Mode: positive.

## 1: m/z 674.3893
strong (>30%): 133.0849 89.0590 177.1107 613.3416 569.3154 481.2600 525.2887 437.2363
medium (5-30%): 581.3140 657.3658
Fragments with one fitting formula: 89.0590 C4H9O2+. No confident formula. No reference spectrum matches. Observed at 251 s.

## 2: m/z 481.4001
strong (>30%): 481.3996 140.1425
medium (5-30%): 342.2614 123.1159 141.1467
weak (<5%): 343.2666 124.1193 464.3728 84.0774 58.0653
[M+H]+ of C28H52N2O4, probably Bis(2,2,6,6-tetramethyl-4-piperidyl)sebacate, CC1(C)CC(OC(=O)CCCCCCCCC(=O)OC2CC(C)(C)NC(C)(C)C2)CC(C)(C)N1. Likely class: Fatty Acyls. This scan alone may not settle the call. Observed at 246 s.
Assigned peaks: 123.1159 C9H15+ | 140.1425 C9H18N+ | 481.3996 C28H53N2O4+ (precursor)
Structure candidates for C28H52N2O4 [M+H]+, most likely first: Bis(2,2,6,6-tetramethyl-4-piperidyl)sebacate, CC1(C)CC(OC(=O)CCCCCCCCC(=O)OC2CC(C)(C)NC(C)(C)C2)CC(C)(C)N1, p=0.75 | none of these, p=0.25

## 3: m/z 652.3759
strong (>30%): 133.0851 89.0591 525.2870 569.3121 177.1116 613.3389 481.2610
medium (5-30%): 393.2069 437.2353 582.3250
Fragments with one fitting formula: 89.0591 C4H9O2+. No confident formula. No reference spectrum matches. Observed at 249 s.

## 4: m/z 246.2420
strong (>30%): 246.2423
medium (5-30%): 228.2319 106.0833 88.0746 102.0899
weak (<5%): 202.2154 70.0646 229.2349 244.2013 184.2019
Ion formula C14H32NO2+; adduct and structure open. This scan alone may not settle the call. Observed at 275 s.
Assigned peaks: 202.2154 C12H28NO+ | 228.2319 C14H30NO+ | 246.2423 C14H32NO2+ (precursor)

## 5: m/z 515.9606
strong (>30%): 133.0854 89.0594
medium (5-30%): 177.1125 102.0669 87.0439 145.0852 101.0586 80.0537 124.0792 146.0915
Fragments with one fitting formula: 133.0854 C6H13O3+, 89.0594 C4H9O2+, 87.0439 C4H7O2+. No confident formula. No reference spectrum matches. Observed at 259 s.

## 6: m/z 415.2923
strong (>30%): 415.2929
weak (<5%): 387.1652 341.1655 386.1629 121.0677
Ion formula C23H40N2NaO3+; adduct and structure open. This ion alone may not settle the call. Observed at 314 s.

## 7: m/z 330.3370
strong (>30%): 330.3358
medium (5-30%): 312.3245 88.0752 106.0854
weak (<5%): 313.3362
Ion formula C20H44NO2+; adduct and structure open. Observed at 388 s.

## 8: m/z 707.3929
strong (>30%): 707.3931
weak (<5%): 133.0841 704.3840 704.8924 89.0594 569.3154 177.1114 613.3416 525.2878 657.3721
Fragments with one fitting formula: 89.0594 C4H9O2+. No confident formula. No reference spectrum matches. Observed at 252 s.

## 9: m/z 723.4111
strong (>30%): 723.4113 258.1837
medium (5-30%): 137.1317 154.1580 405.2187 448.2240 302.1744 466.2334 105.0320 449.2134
Ion C43H55N4O6+, likely [M+H]+ of C43H54N4O6; structure open. Observed at 361 s.
Assigned peaks: 105.0320 C5H3N3+• | 137.1317 C10H17+ | 154.1580 C10H20N+ | 258.1837 C15H22N4+• | 302.1744 C18H24NO3+ | 405.2187 C28H27N3+• | 466.2334 C26H32N3O5+ | 723.4113 C43H55N4O6+ (precursor)

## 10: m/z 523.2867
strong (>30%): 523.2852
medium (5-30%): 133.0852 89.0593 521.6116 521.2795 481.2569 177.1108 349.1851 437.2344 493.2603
Fragments with one fitting formula: 89.0593 C4H9O2+. No confident formula. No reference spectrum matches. Observed at 258 s.

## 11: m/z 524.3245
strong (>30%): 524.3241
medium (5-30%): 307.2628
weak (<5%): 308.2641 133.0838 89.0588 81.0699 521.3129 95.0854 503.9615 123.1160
Fragments with one fitting formula: 95.0854 C7H11+, 81.0699 C6H9+. No confident formula. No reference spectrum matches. Observed at 404 s.

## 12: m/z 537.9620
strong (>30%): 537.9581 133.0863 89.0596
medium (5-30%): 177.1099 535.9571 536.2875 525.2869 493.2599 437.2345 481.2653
Fragments with one fitting formula: 133.0863 C6H13O3+, 89.0596 C4H9O2+. No confident formula. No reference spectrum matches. Observed at 260 s.

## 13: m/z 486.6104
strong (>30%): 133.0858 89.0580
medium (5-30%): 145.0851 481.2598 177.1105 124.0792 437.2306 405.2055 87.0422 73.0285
Fragments with one fitting formula: 133.0858 C6H13O3+, 73.0285 C3H5O2+. No confident formula. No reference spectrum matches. Observed at 255 s.

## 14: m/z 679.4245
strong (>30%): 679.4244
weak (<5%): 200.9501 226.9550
Tentative composition C42H55N4O4+. This scan alone may not settle the call. Observed at 378 s.

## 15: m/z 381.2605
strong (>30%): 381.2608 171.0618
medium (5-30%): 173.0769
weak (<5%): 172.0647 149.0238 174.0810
Tentative composition C20H38NaO5+. Observed at 349 s.
Assigned peaks: 171.0618 C6H12NaO4+ | 381.2608 C20H38NaO5+ (precursor)

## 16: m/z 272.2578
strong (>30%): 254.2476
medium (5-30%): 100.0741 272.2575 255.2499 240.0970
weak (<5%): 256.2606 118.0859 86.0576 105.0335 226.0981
Tentative composition C16H34NO2+. This scan alone may not settle the call. Observed at 323 s.
Assigned peaks: 118.0859 C5H12NO2+ | 254.2476 C16H32NO+ | 272.2575 C16H34NO2+ (precursor)

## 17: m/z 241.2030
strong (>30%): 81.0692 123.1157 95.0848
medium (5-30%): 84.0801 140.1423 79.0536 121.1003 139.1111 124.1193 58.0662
Fragments with one fitting formula: 84.0801 C5H10N+. No confident formula. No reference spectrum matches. Observed at 245 s.

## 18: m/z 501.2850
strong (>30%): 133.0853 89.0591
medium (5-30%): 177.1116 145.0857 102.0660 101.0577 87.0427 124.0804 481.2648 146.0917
Fragments with one fitting formula: 145.0857 C7H13O3+, 102.0660 C3H8N3O+, 89.0591 C4H9O2+. No confident formula. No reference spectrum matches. Observed at 257 s.

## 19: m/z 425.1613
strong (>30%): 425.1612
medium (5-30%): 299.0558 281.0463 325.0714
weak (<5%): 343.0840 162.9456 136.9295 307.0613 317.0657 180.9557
Likely metal adduct ion. Observed at 267 s.

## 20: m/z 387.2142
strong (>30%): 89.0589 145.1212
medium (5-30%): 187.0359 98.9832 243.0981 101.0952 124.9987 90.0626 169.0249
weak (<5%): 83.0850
[M+H]+ of C16H35O8P, probably bis[2-(2-butoxyethoxy)ethyl] hydrogen phosphate, CCCCOCCOCCOP(=O)(O)OCCOCCOCCCC. Observed at 266 s.
Assigned peaks: 89.0589 C4H9O2+ | 98.9832 H4O4P+ | 101.0952 C6H13O+ | 124.9987 C2H6O4P+ | 145.1212 C8H17O2+ | 169.0249 C4H10O5P+ | 187.0359 C4H12O6P+ | 243.0981 C8H20O6P+
Structure candidates for C16H35O8P [M+H]+, most likely first: bis[2-(2-butoxyethoxy)ethyl] hydrogen phosphate, CCCCOCCOCCOP(=O)(O)OCCOCCOCCCC, p=0.70 | none of these, p=0.30

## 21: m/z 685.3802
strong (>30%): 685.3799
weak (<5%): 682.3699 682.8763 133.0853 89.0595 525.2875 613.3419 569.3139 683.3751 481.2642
Fragments with one fitting formula: 133.0853 C6H13O3+, 89.0595 C4H9O2+. No confident formula. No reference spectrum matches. Observed at 250 s.

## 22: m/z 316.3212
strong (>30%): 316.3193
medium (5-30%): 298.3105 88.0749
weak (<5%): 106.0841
Ion formula C19H42NO2+; adduct and structure open. Observed at 371 s.
Assigned peaks: 88.0749 C4H10NO+ | 298.3105 C19H40NO+ | 316.3193 C19H42NO2+ (precursor)
Structure candidates, most likely first: FA 19:0, CCCCCCCCCCCCCCCCCCC(=O)O as [M+NH4]+, p=0.30 | Methyl stearate, CCCCCCCCCCCCCCCCCC(=O)OC as [M+NH4]+, p=0.12 | 2-amino-2-methyloctadecane-3,5-diol, CCCCCCCCCCCCCC(O)CC(O)C(C)(C)N as [M+H]+, p=0.05 | none of these, p=0.53

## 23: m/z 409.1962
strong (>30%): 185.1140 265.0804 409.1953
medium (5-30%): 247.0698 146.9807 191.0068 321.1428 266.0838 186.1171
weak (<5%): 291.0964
Tentatively bis[2-(2-butoxyethoxy)ethyl] hydrogen phosphate, CCCCOCCOCCOP(=O)(O)OCCOCCOCCCC (C16H35O8P, [M+Na]+). Likely class: Organic phosphoric acids and derivatives. Observed at 267 s.
Assigned peaks: 146.9807 C2H5NaO4P+ | 185.1140 C8H18NaO3+ | 191.0068 C4H9NaO5P+ | 247.0698 C8H17NaO5P+ | 265.0804 C8H19NaO6P+ | 321.1428 C12H27NaO6P+ | 409.1953 C16H35NaO8P+ (precursor)
Structure candidates for C16H35O8P [M+Na]+, most likely first: bis[2-(2-butoxyethoxy)ethyl] hydrogen phosphate, CCCCOCCOCCOP(=O)(O)OCCOCCOCCCC, p=0.69 | none of these, p=0.31

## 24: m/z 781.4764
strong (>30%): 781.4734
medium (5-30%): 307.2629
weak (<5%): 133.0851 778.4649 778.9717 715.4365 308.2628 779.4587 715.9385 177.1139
Tentative composition C42H69O13+. This scan alone may not settle the call. Observed at 392 s.
Assigned peaks: 133.0851 C6H13O3+ | 307.2629 C20H35O2+ | 781.4734 C42H69O13+ (precursor)
Structure candidates for C42H68O13 [M+H]+, most likely first: Saikosaponin A, CC1OC(OC2CCC3(C)C(CCC4(C)C3C=CC35OCC6(CCC(C)(C)CC63)C(O)CC45C)C2(C)CO)C(O)C(OC2OC(CO)C(O)C(O)C2O)C1O, p=0.29 | none of these, p=0.71

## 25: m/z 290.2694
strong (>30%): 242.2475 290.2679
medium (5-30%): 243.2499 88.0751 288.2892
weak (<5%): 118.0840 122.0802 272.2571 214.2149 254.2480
Ion C16H36NO3+, likely [M+H]+ of C16H35NO3; structure open. Likely class: Organonitrogen compounds. Observed at 319 s.
Assigned peaks: 88.0751 C4H10NO+ | 122.0802 C4H12NO3+ | 242.2475 C15H32NO+ | 290.2679 C16H36NO3+ (precursor)
Structure candidates for C16H35NO3 [M+H]+, most likely first: N,N-bis(2-hydroxyethyl)dodecan-1-amine oxide, CCCCCCCCCCCC[N+]([O-])(CCO)CCO, p=0.46 | none of these, p=0.54

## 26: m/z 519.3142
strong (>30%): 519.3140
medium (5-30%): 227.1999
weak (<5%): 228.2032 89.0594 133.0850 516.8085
Fragments with one fitting formula: 89.0594 C4H9O2+. Ranked ion formulas (unconfirmed): C30H47O5S+ (score 0.46, explains 62%). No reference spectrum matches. Observed at 412 s.

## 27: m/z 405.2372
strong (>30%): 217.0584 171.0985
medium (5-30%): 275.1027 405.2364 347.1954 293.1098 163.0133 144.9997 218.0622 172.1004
Ion C18H39NaO6P+, likely [M+Na]+ of C18H39O6P; structure open. Observed at 366 s.

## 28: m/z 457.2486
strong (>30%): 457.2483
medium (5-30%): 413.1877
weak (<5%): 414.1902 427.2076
Ion formula C29H33N2O3+; adduct and structure open. This scan alone may not settle the call. Observed at 366 s.

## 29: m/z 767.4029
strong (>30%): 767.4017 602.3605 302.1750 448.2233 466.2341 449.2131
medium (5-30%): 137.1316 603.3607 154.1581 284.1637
Ion C44H55N4O8+, likely [M+H]+ of C44H54N4O8; structure open. Observed at 339 s.
Assigned peaks: 137.1316 C10H17+ | 154.1581 C10H20N+ | 284.1637 C18H22NO2+ | 302.1750 C18H24NO3+ | 448.2233 C26H30N3O4+ | 466.2341 C26H32N3O5+ | 603.3607 C43H45N3+• | 767.4017 C44H55N4O8+ (precursor)

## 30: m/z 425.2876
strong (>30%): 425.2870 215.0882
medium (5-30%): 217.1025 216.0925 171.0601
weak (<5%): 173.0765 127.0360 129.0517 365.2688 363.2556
Ion C22H42NaO6+, likely [M+Na]+ of C22H42O6; structure open. Observed at 354 s.
Assigned peaks: 215.0882 C8H16NaO5+ | 425.2870 C22H42NaO6+ (precursor)

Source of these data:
Source given for the study: Marine Sediment
Mass spectrometer: impact
Study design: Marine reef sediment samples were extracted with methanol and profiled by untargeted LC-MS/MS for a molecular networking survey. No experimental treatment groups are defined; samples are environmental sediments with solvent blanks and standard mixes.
Run details: method: C18 RP-UHPLC, positive mode, Bruker maXis Impact; material: marine reef sediment; extract: 50% methanol
Title: SEED Sediment Samples Dec 2018
